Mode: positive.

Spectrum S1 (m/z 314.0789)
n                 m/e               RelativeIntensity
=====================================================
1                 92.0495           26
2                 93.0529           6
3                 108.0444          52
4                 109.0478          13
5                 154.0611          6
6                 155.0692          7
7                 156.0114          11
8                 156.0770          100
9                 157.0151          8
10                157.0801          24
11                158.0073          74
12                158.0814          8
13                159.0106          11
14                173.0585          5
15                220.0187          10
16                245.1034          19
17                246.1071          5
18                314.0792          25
Fragments with one fitting formula: 156.0770 C6H10N3O2+, 154.0611 C6H8N3O2+, 108.0444 C6H6NO+, 92.0495 C6H6N+. RT = 193 s

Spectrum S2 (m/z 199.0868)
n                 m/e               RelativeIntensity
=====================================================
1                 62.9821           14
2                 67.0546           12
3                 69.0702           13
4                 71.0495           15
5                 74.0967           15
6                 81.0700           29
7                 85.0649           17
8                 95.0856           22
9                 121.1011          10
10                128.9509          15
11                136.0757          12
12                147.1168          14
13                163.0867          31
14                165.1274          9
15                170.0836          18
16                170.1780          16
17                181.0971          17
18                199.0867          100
Likely formula C12H10N2O ([M+H]+, ion C12H11N2O+). RT = 196 s

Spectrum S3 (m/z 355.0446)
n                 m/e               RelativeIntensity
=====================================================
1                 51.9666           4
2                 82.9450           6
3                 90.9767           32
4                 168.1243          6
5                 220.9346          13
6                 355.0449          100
Tentative composition C13H16N4O2PS2+. (p = 0.89). RT = 197 s

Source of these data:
Mass spectrometer: Q Exactive
Run type: blank
Method: solvent blank
